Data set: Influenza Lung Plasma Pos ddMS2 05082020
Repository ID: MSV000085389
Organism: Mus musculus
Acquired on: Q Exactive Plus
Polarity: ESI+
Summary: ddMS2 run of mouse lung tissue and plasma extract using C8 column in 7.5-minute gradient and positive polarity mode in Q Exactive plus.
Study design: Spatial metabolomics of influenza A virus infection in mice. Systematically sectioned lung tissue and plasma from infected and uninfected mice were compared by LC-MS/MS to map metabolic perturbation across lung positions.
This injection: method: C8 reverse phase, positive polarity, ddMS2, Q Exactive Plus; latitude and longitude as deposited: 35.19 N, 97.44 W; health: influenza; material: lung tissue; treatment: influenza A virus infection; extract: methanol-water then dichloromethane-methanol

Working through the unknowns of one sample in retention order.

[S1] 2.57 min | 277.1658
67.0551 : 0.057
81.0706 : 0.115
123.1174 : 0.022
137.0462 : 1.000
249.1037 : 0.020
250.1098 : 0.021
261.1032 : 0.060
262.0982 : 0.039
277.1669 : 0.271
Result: Tentative composition C13H25O6+. This scan alone may not settle the call. Confidence 0.68.
Chance of each structure for C13H24O6 [M+H]+: 9-O-(2,3-dihydroxypropyl) 1-O-methyl nonanedioate, COC(=O)CCCCCCCC(=O)OCC(O)CO (in silico): 9%; none of these: 91%
Fragment ions: 67.0551 = C5H7+; 81.0706 = C6H9+ (loss of C7H16O6); 137.0462 = C4H9O5+ (loss of C9H16O); 277.1669 = precursor

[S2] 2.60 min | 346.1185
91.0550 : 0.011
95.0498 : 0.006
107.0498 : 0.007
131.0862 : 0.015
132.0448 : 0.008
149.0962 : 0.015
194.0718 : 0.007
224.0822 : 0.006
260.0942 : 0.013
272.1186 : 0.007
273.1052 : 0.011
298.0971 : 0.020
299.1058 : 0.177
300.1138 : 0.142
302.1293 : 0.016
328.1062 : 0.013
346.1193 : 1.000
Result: C20H16N3O3+; most likely C20H15N3O3 as [M+H]+. No structure assigned.

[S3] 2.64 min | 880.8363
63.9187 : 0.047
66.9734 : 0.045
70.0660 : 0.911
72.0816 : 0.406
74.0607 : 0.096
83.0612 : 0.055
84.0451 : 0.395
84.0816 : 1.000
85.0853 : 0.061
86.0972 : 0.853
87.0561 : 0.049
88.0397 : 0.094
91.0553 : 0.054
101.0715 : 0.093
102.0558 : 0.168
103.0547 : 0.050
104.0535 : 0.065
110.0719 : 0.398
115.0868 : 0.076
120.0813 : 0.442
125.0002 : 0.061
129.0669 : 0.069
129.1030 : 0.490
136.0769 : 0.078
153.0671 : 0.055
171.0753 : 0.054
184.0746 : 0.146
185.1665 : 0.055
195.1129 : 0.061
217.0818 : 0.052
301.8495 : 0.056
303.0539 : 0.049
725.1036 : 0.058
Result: Fragments with one fitting formula: 153.0671 C7H9N2O2+, 136.0769 C8H10NO+, 129.1030 C6H13N2O+, 129.0669 C5H9N2O2+, 120.0813 C8H10N+, 115.0868 C5H11N2O+, 110.0719 C5H8N3+, 102.0558 C4H8NO2+, 101.0715 C4H9N2O+, 91.0553 C7H7+, 88.0397 C3H6NO2+, 86.0972 C5H12N+, 84.0816 C5H10N+, 84.0451 C4H6NO+, 83.0612 C4H7N2+, 74.0607 C3H8NO+, 72.0816 C4H10N+, 70.0660 C4H8N+. Often a marker: 120.0813 (phenylalanine immonium), 110.0719 (histidine immonium), 84.0816 (lysine or pipecolate immonium); isomers are possible.

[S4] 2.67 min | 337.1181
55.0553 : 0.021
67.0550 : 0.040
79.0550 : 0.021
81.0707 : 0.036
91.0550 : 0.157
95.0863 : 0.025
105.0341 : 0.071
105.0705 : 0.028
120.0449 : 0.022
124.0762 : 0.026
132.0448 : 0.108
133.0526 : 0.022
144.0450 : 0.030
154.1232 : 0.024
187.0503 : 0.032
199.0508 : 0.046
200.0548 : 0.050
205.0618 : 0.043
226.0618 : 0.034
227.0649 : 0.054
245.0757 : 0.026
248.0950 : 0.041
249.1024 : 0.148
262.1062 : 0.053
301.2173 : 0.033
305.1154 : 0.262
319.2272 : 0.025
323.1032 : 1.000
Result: Tentative composition C19H17N2O4+.

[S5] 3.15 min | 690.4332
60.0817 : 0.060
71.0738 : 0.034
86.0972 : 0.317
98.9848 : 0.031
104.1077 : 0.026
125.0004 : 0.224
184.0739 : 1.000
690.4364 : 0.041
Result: Tentative composition C33H66NNaO10P+. Another ion of the same compound would help confirm this. Confidence 0.52.
Fragment ions: 60.0817 = C3H10N+; 86.0972 = C5H12N+; 690.4364 = precursor

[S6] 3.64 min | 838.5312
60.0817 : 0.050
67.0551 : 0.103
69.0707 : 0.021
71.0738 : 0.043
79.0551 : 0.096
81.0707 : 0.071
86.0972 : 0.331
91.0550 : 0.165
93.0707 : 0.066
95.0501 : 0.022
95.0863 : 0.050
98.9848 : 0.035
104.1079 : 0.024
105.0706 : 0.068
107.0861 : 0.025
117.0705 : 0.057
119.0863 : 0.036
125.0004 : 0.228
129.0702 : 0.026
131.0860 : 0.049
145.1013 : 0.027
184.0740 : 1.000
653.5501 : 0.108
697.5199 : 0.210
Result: Fragments with one fitting formula: 117.0705 C9H9+, 105.0706 C8H9+, 95.0863 C7H11+, 93.0707 C7H9+, 91.0550 C7H7+, 86.0972 C5H12N+, 81.0707 C6H9+, 79.0551 C6H7+, 67.0551 C5H7+, 60.0817 C3H10N+. Often a marker: 91.0550 (benzyl or tropylium); isomers are possible.

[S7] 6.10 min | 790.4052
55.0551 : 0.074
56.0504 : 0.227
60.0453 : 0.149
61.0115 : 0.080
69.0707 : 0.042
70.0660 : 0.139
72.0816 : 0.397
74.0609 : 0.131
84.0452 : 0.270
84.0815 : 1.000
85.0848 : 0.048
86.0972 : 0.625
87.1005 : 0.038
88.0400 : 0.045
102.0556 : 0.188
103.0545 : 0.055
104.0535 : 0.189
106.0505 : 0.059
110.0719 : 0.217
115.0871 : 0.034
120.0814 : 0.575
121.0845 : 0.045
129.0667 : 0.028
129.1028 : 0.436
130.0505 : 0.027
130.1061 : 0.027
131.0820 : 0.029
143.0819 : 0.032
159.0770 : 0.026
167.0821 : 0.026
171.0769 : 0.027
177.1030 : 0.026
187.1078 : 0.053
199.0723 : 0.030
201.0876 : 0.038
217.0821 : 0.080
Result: Fragments with one fitting formula: 129.1028 C6H13N2O+, 120.0814 C8H10N+, 110.0719 C5H8N3+, 106.0505 C3H8NO3+, 103.0545 C8H7+, 102.0556 C4H8NO2+, 86.0972 C5H12N+, 84.0815 C5H10N+, 84.0452 C4H6NO+, 74.0609 C3H8NO+, 72.0816 C4H10N+, 70.0660 C4H8N+, 60.0453 C2H6NO+, 56.0504 C3H6N+, 55.0551 C4H7+. Often a marker: 120.0814 (phenylalanine immonium), 110.0719 (histidine immonium), 86.0972 (leucine or isoleucine immonium); isomers are possible.
